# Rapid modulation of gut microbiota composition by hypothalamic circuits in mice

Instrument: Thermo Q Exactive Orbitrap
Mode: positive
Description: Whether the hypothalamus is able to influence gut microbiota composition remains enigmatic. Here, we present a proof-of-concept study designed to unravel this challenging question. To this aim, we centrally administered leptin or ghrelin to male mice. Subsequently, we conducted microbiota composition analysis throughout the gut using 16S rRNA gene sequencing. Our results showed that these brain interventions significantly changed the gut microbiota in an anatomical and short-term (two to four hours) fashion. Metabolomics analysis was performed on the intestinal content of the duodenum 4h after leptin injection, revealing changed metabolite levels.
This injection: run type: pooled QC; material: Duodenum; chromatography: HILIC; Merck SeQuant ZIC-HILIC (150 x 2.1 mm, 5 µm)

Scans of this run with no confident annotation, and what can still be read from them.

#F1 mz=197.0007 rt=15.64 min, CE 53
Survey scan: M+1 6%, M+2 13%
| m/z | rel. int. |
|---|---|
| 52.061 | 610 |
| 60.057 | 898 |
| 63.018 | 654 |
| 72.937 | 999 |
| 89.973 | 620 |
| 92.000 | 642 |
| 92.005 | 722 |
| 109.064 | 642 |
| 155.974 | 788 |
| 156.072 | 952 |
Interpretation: Likely inorganic or metal-containing ion. This scan alone may not settle the call.

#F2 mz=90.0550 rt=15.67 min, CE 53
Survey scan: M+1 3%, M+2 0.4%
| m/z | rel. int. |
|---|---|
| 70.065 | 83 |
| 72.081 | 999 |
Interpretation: Tentative composition C3H8NO2+. Much of the strong signal is not assigned to this ion.

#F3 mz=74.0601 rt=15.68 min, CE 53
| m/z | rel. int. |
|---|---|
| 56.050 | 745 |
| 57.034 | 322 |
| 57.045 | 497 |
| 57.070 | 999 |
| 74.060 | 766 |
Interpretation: Ion formula C3H8NO+; adduct and structure open. This scan alone may not settle the call. The spectrum may be mixed.

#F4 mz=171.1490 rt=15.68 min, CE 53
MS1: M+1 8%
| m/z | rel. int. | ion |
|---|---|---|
| 55.055 | 289 | C4H7+ (C5H12N2O lost) |
| 72.044 | 999 | C3H6NO+ (C6H13N lost) |
| 83.086 | 217 | C6H11+ (C3H8N2O lost) |
| 84.044 | 150 | C4H6NO+ (C5H13N lost) |
| 84.081 | 114 | C5H10N+ (C4H9NO lost) |
| 88.039 | 195 |  |
| 89.071 | 419 | C3H9N2O+ (C6H10 lost) |
| 100.045 | 85 |  |
| 130.159 | 223 |  |
| 171.149 | 596 | C9H19N2O+ precursor |
Interpretation: [M+H]+ of C9H18N2O; best candidate, uncertain: 3-Cyclohexyl-1,1-dimethylurea, CN(C)C(=O)NC1CCCCC1.
Candidates for C9H18N2O [M+H]+, with the chance of each: 3-Cyclohexyl-1,1-dimethylurea, CN(C)C(=O)NC1CCCCC1, p=0.60 | N,N,4,4,6-pentamethyl-5,6-dihydro-1,3-oxazin-2-amine, CC1CC(C)(C)N=C(N(C)C)O1, p=0.10 | other, p=0.30

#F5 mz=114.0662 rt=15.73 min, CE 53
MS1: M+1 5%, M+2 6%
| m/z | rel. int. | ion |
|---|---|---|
| 72.045 | 17 | C3H6NO+ (CH2N2 lost) |
| 86.071 | 71 | C3H8N3+ (CO lost) |
| 104.082 | 26 |  |
| 114.066 | 999 | C4H8N3O+ precursor |
Interpretation: [M+H]+ of C4H7N3O, probably Creatinine, CN1CC(=O)NC1=N.
Candidates, with the chance of each: Creatinine, CN1CC(=O)NC1=N as [M+H]+, p=0.71 | Creatine, CN(CC(=O)O)C(=N)N as [M+H-H2O]+, p=0.05 | other, p=0.24

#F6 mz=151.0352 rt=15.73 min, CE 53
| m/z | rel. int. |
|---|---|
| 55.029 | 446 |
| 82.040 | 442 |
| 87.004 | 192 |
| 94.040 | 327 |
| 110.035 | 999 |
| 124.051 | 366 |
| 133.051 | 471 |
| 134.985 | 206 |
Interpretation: By mass alone: 82.040 C3H4N3+. The spectrum may be mixed.

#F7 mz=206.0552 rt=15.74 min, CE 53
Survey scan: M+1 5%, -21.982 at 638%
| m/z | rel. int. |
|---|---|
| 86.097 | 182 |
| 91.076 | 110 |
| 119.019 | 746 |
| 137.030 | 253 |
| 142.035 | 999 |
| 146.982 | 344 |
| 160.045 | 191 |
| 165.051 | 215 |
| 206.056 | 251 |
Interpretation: Tentative composition C5H14NNaO4P+.

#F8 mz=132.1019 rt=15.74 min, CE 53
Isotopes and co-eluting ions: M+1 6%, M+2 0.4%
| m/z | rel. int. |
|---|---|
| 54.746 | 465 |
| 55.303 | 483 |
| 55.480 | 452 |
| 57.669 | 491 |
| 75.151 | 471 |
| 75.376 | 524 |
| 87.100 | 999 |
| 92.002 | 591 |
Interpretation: Ion formula C6H14NO2+; adduct and structure open. This scan alone may not settle the call. Much of the strong signal is not assigned to this ion.

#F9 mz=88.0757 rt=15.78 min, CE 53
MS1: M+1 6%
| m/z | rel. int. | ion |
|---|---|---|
| 56.979 | 16 |  |
| 70.065 | 322 | C4H8N+ (H2O lost) |
| 70.939 | 18 |  |
| 71.013 | 180 |  |
| 88.076 | 999 | C4H10NO+ precursor |
Interpretation: C4H10NO+; most likely C4H9NO as [M+H]+. No structure assigned.
Candidates for C4H9NO [M+H]+, with the chance of each: 2-(1-Aziridinyl)ethanol, OCCN1CC1, p=0.26 | 3-aminobut-3-en-2-ol, C=C(N)C(C)O, p=0.04 | 2-aminobut-3-en-2-ol, C=CC(C)(N)O, p=0.03 | other, p=0.67

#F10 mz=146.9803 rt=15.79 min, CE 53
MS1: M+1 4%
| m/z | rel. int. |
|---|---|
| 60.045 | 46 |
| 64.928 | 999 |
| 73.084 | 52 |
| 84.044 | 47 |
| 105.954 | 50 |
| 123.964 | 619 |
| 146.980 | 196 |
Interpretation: Likely inorganic or metal-containing ion.

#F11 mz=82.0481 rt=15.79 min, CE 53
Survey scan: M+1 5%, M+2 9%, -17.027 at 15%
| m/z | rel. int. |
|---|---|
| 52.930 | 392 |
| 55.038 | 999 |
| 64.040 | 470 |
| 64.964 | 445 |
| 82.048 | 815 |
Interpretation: Ion formula C4H5N2+; adduct and structure open. The selected precursor is its M+1 isotope peak.

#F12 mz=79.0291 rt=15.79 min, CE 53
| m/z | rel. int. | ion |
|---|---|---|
| 52.019 | 999 | C3H2N+ (HCN lost) |
| 75.758 | 57 |  |
| 79.029 | 72 | C4H3N2+ precursor |
Interpretation: C4H3N2+; most likely C4H2N2 as [M+H]+. No structure assigned. This scan alone may not settle the call.

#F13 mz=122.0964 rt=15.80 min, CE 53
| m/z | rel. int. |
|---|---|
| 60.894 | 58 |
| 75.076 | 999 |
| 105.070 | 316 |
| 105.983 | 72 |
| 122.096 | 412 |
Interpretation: Ion formula C8H12N+; adduct and structure open. Much of the strong signal is not assigned to this ion. The spectrum may be mixed.

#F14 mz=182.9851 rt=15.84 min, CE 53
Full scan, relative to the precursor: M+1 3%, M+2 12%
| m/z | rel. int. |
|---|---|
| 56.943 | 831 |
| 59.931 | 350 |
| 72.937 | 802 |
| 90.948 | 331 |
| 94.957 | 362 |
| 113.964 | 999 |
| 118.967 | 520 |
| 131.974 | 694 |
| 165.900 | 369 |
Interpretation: Likely inorganic or metal-containing ion.

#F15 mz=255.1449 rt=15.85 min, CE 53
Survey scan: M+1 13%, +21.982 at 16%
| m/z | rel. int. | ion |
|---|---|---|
| 55.054 | 152 | C4H7+ |
| 56.050 | 82 | C3H6N+ (C8H13N3O3 lost) |
| 72.081 | 284 | C4H10N+ (C7H9N3O3 lost) |
| 83.060 | 273 | C4H7N2+ (C7H12N2O3 lost) |
| 93.045 | 128 | C5H5N2+ (C6H14N2O3 lost) |
| 95.061 | 112 | C5H7N2+ (C6H12N2O3 lost) |
| 110.071 | 999 | C5H8N3+ (C6H11NO3 lost) |
| 140.967 | 76 |  |
| 156.077 | 602 | C6H10N3O2+ (C5H9NO lost) |
| 255.145 | 311 | C11H19N4O3+ precursor |
Interpretation: Likely valylhistidine, CC(C)C(N)C(=O)NC(Cc1cnc[nH]1)C(=O)O or a close isomer (C11H18N4O3, [M+H]+). Likely class: Carboxylic acids and derivatives.
Candidates for C11H18N4O3 [M+H]+, with the chance of each: valylhistidine, CC(C)C(N)C(=O)NC(Cc1cnc[nH]1)C(=O)O, p=0.73 | other, p=0.27
